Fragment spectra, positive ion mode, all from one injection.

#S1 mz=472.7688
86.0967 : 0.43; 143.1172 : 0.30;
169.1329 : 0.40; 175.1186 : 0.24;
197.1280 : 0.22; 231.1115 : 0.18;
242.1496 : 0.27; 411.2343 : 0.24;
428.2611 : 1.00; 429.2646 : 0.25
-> Small ions: 169.1329 C9H17N2O+, 86.0967 C5H12N+. Eluted at 3.9 min.

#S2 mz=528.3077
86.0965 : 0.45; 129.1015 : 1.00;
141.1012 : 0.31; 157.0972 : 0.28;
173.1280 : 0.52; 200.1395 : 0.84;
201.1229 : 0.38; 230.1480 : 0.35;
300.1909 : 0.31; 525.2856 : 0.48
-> Small ions: 173.1280 C8H17N2O2+, 86.0965 C5H12N+. Eluted at 3.7 min.

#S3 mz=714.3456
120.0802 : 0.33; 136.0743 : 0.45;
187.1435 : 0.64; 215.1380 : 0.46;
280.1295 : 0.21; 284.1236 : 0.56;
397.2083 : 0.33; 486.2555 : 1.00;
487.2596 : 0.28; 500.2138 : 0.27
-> No annotation. Eluted at 3.9 min.

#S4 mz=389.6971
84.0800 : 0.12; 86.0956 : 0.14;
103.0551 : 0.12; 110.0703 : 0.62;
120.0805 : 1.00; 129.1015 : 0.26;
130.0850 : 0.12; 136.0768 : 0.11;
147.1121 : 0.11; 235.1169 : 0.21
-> Small ions: 147.1121 C6H15N2O2+, 110.0703 C5H8N3+, 86.0956 C5H12N+, 84.0800 C5H10N+. Eluted at 3.7 min.

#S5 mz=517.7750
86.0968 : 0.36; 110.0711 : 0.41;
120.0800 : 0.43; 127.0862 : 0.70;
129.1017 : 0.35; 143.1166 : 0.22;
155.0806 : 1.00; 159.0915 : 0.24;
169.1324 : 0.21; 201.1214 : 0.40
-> Small ions: 159.0915 C10H11N2+, 127.0862 C6H11N2O+, 86.0968 C5H12N+. Eluted at 3.7 min.

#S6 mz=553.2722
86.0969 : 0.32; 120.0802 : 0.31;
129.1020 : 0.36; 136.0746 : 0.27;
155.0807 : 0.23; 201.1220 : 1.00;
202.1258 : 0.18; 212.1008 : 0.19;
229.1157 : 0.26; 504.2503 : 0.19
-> Small ions: 86.0969 C5H12N+. Eluted at 4.0 min.

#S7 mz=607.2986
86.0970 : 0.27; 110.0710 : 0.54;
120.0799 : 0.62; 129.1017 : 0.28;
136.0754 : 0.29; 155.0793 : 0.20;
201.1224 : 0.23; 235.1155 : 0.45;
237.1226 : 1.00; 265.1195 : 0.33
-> Small ions: 136.0754 C8H10NO+. Eluted at 3.8 min.

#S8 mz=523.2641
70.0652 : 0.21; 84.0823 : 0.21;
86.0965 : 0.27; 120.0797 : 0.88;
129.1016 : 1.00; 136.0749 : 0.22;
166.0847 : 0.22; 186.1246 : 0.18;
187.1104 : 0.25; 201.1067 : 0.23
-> Small ions: 86.0965 C5H12N+, 70.0652 C4H8N+. Eluted at 4.1 min.

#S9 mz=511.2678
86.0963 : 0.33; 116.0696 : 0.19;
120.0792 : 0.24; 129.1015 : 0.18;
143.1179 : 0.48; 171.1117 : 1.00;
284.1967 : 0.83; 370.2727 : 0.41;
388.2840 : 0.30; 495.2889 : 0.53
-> Small ions: 143.1179 C7H15N2O+, 116.0696 C5H10NO2+, 86.0963 C5H12N+. Eluted at 4.1 min.

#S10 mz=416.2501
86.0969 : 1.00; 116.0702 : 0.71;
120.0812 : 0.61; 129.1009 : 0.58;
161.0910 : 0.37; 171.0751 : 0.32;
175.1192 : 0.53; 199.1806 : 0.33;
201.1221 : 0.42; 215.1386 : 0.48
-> Small ions: 171.0751 C7H11N2O3+, 161.0910 C6H13N2O3+, 116.0702 C5H10NO2+, 86.0969 C5H12N+. Eluted at 3.6 min.

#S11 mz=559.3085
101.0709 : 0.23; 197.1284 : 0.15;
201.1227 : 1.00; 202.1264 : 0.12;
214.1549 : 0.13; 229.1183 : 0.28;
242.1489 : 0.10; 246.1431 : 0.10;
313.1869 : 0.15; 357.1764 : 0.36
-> Ion C24H43N6O9+, likely [M+H]+ of C24H42N6O9; structure open. Eluted at 3.5 min.
Peaks:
  101.0709 = C4H9N2O+
  197.1284 = C10H17N2O2+
  201.1227 = C9H17N2O3+
  214.1549 = C10H20N3O2+
  242.1489 = C11H20N3O3+
  246.1431 = C10H20N3O4+
  313.1869 = C14H25N4O4+
  357.1764 = C15H25N4O6+

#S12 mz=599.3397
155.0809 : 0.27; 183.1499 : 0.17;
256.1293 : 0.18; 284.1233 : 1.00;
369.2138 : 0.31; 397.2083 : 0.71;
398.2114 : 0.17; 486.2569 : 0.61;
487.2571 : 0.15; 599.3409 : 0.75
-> Ion C27H47N6O9+, likely [M+H]+ of C27H46N6O9; structure open. Eluted at 3.6 min.
Peaks:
  155.0809 = C7H11N2O2+
  284.1233 = C12H18N3O5+
  486.2569 = C26H36N3O6+
  599.3409 = C27H47N6O9+ (precursor)

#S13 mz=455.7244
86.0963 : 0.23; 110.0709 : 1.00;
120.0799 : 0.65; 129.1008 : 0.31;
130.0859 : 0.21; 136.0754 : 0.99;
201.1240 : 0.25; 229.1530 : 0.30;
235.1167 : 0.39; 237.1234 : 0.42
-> Small ions: 136.0754 C8H10NO+, 130.0859 C6H12NO2+, 110.0709 C5H8N3+, 86.0963 C5H12N+. Eluted at 3.8 min.

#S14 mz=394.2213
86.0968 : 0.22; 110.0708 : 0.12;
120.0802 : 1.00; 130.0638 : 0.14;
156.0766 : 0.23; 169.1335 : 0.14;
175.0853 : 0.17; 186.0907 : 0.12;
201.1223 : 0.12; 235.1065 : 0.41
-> Best ion formula, uncertain: C21H32NO6+. Eluted at 3.8 min.
Peaks:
  86.0968 = C5H12N+
  130.0638 = C9H8N+
  186.0907 = C12H12NO+

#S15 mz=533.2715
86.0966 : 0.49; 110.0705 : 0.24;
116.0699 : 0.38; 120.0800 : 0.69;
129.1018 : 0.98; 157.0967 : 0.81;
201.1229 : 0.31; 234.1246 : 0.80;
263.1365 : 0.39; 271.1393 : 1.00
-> Tentatively CC(C)C(NC(=O)CN)C(=O)NC(CC(N)=O)C(=O)NC(Cc1ccccc1)C(=O)N1CCCC1C(=O)O or a related isomer (C25H36N6O7, [M+H]+). Likely class: Polypeptides. Eluted at 3.7 min.
Ranked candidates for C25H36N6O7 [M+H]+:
  CC(C)C(NC(=O)CN)C(=O)NC(CC(N)=O)C(=O)NC(Cc1ccccc1)C(=O)N1CCCC1C(=O)O (0.61)
  other (0.39)
Peaks:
  86.0966 = C5H12N+
  110.0705 = C5H8N3+
  116.0699 = C5H10NO2+
  157.0967 = C7H13N2O2+
  201.1229 = C9H17N2O3+
  234.1246 = C14H18O3+•
  271.1393 = C11H19N4O4+

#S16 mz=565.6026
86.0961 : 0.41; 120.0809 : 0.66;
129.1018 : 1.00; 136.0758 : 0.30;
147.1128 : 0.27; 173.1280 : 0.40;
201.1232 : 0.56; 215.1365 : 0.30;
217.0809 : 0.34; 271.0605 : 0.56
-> Small ions: 173.1280 C8H17N2O2+, 136.0758 C8H10NO+, 86.0961 C5H12N+. Eluted at 3.8 min.

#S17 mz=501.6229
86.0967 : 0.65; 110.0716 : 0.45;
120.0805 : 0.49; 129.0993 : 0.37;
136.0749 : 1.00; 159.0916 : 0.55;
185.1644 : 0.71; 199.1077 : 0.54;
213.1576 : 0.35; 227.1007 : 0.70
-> Small ions: 159.0916 C10H11N2+, 86.0967 C5H12N+. Eluted at 4.0 min.

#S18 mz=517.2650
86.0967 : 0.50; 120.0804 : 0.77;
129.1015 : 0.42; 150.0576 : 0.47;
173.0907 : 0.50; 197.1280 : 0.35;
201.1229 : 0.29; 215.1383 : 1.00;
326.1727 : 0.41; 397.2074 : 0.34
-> Small ions: 173.0907 C7H13N2O3+, 86.0967 C5H12N+. Eluted at 4.0 min.

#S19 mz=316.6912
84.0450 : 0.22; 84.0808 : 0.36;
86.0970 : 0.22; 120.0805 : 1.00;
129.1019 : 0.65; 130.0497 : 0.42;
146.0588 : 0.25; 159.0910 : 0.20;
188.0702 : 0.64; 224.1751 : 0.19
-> Small ions: 84.0808 C5H10N+. Eluted at 3.6 min.

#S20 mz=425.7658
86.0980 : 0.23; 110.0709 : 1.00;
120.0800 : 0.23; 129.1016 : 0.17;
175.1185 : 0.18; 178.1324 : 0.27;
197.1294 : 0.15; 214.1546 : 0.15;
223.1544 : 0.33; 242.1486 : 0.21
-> Small ions: 110.0709 C5H8N3+. Eluted at 3.5 min.

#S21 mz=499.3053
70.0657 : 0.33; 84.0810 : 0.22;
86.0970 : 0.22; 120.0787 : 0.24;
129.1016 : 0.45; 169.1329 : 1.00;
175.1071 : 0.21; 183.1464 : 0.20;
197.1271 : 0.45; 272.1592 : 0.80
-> Small ions: 169.1329 C9H17N2O+, 84.0810 C5H10N+. Eluted at 3.7 min.

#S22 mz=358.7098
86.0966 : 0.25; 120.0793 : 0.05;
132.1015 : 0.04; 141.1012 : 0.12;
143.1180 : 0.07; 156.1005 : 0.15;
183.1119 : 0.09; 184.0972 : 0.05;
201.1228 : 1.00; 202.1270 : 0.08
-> Small ions: 143.1180 C7H15N2O+, 86.0966 C5H12N+. Eluted at 3.6 min.

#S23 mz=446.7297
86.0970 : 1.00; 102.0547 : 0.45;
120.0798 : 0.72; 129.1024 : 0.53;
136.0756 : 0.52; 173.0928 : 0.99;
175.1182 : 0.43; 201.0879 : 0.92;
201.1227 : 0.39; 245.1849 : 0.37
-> Small ions: 136.0756 C8H10NO+, 102.0547 C4H8NO2+. Eluted at 3.5 min.

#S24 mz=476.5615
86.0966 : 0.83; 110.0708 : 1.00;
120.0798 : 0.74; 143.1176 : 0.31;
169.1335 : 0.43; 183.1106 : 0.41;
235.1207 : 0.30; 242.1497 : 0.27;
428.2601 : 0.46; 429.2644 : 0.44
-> Small ions: 169.1335 C9H17N2O+, 143.1176 C7H15N2O+, 110.0708 C5H8N3+, 86.0966 C5H12N+. Eluted at 3.8 min.

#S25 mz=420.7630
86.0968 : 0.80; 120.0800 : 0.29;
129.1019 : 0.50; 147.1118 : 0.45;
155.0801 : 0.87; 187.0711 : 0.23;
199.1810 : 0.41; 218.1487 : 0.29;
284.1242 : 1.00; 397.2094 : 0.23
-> Small ions: 147.1118 C6H15N2O2+, 86.0968 C5H12N+. Eluted at 3.6 min.

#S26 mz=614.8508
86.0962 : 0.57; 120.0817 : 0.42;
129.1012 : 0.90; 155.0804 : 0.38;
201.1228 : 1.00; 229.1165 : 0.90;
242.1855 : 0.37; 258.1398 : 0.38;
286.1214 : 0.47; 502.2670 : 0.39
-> Small ions: 86.0962 C5H12N+. Eluted at 4.0 min.

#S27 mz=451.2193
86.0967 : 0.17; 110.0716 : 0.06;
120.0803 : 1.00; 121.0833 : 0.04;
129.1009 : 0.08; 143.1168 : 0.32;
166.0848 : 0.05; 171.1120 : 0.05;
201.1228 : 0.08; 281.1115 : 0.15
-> Ion C21H31N4O7+, likely [M+H]+ of C21H30N4O7; structure open. Eluted at 3.8 min.
Peaks:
  86.0967 = C5H12N+
  110.0716 = C5H8N3+
  143.1168 = C7H15N2O+
  166.0848 = C9H12NO2+
  171.1120 = C8H15N2O2+
  201.1228 = C9H17N2O3+
  281.1115 = C13H17N2O5+

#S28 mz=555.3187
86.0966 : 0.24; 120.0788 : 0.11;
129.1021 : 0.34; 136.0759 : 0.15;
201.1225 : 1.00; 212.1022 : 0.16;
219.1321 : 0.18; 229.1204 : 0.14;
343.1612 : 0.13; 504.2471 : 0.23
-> Small ions: 136.0759 C8H10NO+, 86.0966 C5H12N+. Eluted at 4.0 min.

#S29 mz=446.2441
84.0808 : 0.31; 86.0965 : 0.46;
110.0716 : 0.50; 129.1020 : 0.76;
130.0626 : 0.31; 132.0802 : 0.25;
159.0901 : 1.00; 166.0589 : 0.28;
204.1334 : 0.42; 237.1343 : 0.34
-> Small ions: 132.0802 C9H10N+, 86.0965 C5H12N+, 84.0808 C5H10N+. Eluted at 4.0 min.

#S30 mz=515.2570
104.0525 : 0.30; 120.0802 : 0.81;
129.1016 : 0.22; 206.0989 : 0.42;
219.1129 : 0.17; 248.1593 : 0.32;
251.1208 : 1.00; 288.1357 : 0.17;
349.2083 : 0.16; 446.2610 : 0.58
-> No annotation. Eluted at 3.8 min.

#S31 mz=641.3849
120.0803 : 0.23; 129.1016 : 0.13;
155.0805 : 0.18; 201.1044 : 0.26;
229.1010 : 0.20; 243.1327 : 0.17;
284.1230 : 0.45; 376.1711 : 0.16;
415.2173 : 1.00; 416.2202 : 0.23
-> Ion C30H53N6O9+, likely [M+H]+ of C30H52N6O9; structure open. Eluted at 4.0 min.
Peaks:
  155.0805 = C7H11N2O2+
  229.1010 = C18H13+
  243.1327 = C11H19N2O4+
  284.1230 = C12H18N3O5+
  376.1711 = C15H26N3O8+
  415.2173 = C18H31N4O7+

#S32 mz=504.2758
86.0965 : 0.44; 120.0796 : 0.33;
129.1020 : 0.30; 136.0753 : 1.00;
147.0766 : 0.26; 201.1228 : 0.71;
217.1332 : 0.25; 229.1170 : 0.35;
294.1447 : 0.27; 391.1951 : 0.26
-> Small ions: 136.0753 C8H10NO+, 86.0965 C5H12N+. Eluted at 3.7 min.

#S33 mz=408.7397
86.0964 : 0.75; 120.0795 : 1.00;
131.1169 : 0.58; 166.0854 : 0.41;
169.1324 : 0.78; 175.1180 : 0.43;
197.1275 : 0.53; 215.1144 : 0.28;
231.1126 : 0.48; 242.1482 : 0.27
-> Small ions: 86.0964 C5H12N+. Eluted at 3.7 min.

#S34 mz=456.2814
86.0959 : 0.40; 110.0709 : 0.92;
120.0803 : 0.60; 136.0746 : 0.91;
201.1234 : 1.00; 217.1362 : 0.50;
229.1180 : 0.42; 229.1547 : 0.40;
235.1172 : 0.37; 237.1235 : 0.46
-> Ion C21H38N5O6+, likely [M+H]+ of C21H37N5O6; structure open. A better scan would help confirm this. Eluted at 3.8 min.
Ranked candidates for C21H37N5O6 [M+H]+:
  CC(C)CC(NC(=O)C(N)CC(N)=O)C(=O)NC(CC(C)C)C(=O)N1CCCC1C(=O)O (in silico) (0.05)
  CCC(C)C(NC(=O)C(N)CC(N)=O)C(=O)NC(CC(C)C)C(=O)N1CCCC1C(=O)O (in silico) (0.04)
  CCC(C)C(NC(=O)C(CC(C)C)NC(=O)C(N)CC(N)=O)C(=O)N1CCCC1C(=O)O (in silico) (0.03)
  other (0.88)
Peaks:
  86.0959 = C5H12N+
  110.0709 = C5H8N3+
  136.0746 = C8H10NO+
  201.1234 = C9H17N2O3+
  229.1180 = C10H17N2O4+
  229.1547 = C11H21N2O3+
  237.1235 = C12H17N2O3+

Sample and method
Source given for the study: food metagenome
Instrument: maXis
Extract: ethanol-water
Material: food
Method: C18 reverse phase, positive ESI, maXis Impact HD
Data set: GFOP - Food - Plate1-26;28
Tags: Food, Global FoodOmics, GFOP, Beverage
MassIVE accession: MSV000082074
